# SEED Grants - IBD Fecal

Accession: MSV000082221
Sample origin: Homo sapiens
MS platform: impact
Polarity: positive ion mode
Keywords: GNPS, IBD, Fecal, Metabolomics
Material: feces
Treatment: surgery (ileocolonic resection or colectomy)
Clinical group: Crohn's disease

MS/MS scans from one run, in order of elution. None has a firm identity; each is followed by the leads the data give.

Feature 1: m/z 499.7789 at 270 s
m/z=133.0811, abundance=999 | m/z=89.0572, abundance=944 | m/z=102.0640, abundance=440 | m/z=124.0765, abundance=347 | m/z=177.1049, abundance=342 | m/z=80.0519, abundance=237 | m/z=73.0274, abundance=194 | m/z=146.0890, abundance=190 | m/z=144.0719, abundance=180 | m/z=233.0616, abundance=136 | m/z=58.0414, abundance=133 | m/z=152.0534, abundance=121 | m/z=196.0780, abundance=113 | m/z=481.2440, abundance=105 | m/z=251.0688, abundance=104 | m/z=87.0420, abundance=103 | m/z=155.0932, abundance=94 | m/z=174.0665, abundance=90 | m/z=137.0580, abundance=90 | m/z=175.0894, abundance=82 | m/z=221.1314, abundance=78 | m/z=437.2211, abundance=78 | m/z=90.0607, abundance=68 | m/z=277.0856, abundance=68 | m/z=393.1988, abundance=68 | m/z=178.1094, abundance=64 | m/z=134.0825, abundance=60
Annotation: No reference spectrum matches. No formula scored well. By mass alone: 73.0274 C3H5O2+.

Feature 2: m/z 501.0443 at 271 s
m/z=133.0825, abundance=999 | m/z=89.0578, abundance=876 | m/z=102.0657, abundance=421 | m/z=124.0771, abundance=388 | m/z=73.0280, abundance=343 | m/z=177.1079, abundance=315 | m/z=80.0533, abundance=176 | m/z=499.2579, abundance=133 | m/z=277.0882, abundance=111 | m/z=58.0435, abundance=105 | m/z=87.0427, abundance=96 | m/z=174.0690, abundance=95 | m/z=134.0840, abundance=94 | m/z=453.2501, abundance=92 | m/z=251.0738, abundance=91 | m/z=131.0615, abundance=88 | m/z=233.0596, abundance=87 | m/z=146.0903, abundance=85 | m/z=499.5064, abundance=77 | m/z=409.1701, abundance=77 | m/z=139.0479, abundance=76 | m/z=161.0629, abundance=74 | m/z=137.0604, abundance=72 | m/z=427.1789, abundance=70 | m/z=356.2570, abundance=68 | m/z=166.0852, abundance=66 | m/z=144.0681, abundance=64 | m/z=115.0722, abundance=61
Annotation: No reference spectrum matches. No formula scored well. By mass alone: 87.0427 C4H7O2+, 73.0280 C3H5O2+.

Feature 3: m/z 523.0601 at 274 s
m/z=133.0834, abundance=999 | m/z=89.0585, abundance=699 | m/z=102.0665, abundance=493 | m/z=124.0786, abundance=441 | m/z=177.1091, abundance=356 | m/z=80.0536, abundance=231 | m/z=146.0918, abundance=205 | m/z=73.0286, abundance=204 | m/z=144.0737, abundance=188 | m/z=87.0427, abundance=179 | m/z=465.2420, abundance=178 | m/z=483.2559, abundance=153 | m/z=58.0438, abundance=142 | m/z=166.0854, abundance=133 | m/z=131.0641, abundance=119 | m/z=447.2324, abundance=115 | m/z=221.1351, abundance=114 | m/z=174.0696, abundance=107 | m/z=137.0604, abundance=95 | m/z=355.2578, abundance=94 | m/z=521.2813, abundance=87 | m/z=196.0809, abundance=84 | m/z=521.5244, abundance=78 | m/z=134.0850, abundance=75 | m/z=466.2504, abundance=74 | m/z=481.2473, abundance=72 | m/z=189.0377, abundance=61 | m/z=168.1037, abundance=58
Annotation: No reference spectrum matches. No formula scored well. By mass alone: 89.0585 C4H9O2+, 87.0427 C4H7O2+, 73.0286 C3H5O2+.

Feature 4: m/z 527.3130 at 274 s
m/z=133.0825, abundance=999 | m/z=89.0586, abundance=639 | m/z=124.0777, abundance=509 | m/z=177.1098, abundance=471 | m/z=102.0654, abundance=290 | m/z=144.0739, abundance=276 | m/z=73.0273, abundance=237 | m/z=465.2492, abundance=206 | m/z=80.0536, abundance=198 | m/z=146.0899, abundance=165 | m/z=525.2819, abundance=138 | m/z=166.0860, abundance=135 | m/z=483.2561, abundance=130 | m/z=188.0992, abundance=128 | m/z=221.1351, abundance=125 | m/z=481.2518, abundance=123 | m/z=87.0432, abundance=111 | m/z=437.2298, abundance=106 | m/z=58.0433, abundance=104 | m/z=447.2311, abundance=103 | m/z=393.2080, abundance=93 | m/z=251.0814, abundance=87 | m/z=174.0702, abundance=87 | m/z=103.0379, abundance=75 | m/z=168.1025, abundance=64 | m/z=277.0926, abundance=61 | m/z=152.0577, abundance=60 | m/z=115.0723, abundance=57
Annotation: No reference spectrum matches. No formula scored well. By mass alone: 103.0379 C4H7O3+, 89.0586 C4H9O2+, 87.0432 C4H7O2+, 73.0273 C3H5O2+.

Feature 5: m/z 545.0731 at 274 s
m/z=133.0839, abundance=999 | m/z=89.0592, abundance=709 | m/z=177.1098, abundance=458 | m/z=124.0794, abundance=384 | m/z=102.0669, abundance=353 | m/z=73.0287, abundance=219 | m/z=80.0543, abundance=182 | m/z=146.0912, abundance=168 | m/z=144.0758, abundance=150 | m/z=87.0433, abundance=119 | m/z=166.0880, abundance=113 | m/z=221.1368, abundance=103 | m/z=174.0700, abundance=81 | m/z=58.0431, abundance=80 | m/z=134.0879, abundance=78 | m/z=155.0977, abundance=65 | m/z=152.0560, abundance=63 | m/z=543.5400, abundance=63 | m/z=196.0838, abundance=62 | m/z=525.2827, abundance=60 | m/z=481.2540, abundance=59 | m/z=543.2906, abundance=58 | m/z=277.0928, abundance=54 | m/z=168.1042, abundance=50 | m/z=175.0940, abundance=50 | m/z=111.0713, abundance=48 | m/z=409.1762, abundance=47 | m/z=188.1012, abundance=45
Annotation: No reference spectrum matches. Formula candidates: C24H16F3N4O6S+, score 0.15. By mass alone: 89.0592 C4H9O2+, 87.0433 C4H7O2+, 73.0287 C3H5O2+.

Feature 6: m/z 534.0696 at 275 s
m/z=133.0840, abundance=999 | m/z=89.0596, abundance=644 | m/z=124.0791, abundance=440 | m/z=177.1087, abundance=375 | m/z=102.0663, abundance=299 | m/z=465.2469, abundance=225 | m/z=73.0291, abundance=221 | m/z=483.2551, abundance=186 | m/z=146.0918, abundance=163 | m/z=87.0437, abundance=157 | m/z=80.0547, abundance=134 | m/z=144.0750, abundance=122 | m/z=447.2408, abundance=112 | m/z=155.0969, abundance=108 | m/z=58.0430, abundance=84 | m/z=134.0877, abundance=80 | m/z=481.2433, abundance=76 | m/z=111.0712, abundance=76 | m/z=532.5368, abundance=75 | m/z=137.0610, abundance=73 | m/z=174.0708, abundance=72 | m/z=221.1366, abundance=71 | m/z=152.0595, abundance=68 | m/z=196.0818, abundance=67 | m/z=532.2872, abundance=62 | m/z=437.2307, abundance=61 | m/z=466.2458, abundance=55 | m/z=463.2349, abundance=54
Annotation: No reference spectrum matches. No formula scored well. By mass alone: 89.0596 C4H9O2+, 87.0437 C4H7O2+, 73.0291 C3H5O2+.

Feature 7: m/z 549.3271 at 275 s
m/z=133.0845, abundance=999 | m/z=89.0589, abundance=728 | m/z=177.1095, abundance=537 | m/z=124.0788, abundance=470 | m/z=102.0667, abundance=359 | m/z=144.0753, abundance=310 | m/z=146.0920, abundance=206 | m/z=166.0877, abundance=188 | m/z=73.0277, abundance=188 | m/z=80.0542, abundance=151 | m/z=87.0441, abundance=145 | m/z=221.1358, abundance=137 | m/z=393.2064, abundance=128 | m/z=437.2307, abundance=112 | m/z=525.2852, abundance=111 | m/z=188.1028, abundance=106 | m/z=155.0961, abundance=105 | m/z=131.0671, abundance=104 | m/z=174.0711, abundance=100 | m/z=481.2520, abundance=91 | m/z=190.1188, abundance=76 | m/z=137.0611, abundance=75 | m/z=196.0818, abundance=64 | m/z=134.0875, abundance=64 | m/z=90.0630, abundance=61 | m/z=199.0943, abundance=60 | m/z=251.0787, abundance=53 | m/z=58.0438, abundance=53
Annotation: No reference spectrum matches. No formula scored well. By mass alone: 89.0589 C4H9O2+, 87.0441 C4H7O2+, 73.0277 C3H5O2+.

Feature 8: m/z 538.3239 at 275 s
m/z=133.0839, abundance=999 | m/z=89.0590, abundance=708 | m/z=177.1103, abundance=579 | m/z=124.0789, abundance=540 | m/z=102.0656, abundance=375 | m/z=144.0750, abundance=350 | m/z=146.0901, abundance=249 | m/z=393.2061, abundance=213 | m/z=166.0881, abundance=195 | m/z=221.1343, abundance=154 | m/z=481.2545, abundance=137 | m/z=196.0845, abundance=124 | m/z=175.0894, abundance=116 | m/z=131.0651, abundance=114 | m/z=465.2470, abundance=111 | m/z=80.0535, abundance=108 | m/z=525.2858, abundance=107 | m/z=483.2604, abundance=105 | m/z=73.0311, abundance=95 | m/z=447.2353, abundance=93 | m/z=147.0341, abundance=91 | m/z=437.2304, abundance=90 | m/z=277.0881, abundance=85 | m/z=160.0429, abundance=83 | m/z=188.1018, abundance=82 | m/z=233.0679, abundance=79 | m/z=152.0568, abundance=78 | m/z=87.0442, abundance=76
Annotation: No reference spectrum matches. No formula scored well. By mass alone: 89.0590 C4H9O2+, 87.0442 C4H7O2+.
